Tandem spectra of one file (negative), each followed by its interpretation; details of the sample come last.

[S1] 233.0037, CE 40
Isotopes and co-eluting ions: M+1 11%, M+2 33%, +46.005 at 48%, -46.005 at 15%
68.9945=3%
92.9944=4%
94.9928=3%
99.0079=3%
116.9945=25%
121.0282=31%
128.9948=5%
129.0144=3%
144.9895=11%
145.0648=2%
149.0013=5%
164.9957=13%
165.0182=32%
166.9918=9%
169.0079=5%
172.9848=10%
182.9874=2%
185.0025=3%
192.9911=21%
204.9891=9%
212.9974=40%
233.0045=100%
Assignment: Neutral losses: HF to 212.9974. No confident formula. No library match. Eluted at 5.6 min.

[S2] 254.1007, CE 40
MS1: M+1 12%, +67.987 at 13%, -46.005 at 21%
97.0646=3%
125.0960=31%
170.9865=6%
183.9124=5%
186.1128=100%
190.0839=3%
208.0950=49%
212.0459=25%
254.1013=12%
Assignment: Ion formula probably C10H17NNaO5-. This ion alone may not settle the call. Estimated probability 0.90. Eluted at 5.6 min.
Annotated peaks: 125.0960 C8H13O-; 186.1128 C9H16NO3- loss of CHNaO2; 208.0950 C9H15NNaO3- loss of CH2O2; 254.1013 precursor

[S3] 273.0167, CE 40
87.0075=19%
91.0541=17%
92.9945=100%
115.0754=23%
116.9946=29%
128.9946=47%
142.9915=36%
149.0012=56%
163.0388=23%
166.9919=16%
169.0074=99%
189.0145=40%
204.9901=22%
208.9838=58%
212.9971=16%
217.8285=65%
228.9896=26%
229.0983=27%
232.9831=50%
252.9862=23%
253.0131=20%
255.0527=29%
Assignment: No confident formula. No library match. The spectrum may be mixed. Eluted at 5.6 min.

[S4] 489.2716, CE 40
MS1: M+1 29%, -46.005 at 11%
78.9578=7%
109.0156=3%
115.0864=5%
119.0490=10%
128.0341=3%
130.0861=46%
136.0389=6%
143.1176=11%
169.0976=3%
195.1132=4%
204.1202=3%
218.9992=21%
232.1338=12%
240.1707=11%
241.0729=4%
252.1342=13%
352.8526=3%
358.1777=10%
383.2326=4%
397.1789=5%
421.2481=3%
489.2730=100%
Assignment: No confident formula. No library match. Eluted at 5.6 min.

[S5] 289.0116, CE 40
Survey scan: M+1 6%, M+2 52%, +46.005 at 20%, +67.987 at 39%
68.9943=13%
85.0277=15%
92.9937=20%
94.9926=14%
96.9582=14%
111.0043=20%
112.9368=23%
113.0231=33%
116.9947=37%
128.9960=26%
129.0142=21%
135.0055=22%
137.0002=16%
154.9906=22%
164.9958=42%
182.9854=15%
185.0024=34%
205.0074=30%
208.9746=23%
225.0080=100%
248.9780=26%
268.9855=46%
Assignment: Ranked ion formulas (unconfirmed): C10H10FN2O3S2- (82% of fragment height). Under C10H10FN2O3S2-: main product ions: 248.9780 C7H6FN2O3S2-, 208.9746 C6H6FO3S2-, 185.0024 C6H5N2O3S-, 164.9958 C4H6FN2S2-, 154.9906 C5H3N2O2S-, 135.0055 C3H7N2S2-, 113.0231 C5H5O3-, 112.9368 HO3S2-, 96.9582 CH2FS2-. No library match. Eluted at 5.6 min.

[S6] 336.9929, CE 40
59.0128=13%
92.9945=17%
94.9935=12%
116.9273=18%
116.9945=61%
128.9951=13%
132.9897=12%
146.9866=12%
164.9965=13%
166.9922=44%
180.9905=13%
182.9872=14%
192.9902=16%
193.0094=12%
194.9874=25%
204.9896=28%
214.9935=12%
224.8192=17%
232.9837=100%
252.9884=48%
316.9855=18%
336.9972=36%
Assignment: C8H5F7NaO5-; most likely C7H5F7O3 as [M-H+HCOONa]-. No structure assigned. This ion alone may not settle the call. Estimated probability 0.79. The spectrum may be mixed. Eluted at 5.6 min.
Annotated peaks: 59.0128 C2H3O2-; 146.9866 C3H2F2NaO3-; 192.9902 C7HF4O2-; 204.9896 C3H3F5NaO3-; 252.9884 C7H3F5NaO3- loss of CH2F2O2; 316.9855 C8H4F6NaO5- loss of HF

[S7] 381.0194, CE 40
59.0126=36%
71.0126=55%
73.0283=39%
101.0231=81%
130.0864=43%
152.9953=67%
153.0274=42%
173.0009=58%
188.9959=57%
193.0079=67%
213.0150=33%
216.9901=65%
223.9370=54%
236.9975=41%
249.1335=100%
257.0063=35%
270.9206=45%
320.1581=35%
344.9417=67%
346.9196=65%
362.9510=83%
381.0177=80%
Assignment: No confident formula. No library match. The spectrum may be mixed. Eluted at 5.6 min.

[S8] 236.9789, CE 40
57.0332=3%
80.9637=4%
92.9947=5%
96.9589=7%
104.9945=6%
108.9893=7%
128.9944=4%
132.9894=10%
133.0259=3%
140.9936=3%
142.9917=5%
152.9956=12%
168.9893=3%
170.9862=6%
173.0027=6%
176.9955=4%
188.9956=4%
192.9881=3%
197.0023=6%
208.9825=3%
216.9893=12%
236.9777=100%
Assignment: Ion formula probably C6F7O2-. This ion alone may not settle the call. The spectrum may be mixed. Eluted at 5.6 min.

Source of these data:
Species: Edwardsiella tarda
Acquired on: Agilent 6470A
Material: Bacterial cells
Time: 5 h
Strain: ATCC 15947
Treatment: exogenous L-arginine
Medium: M9 minimal medium
Sample: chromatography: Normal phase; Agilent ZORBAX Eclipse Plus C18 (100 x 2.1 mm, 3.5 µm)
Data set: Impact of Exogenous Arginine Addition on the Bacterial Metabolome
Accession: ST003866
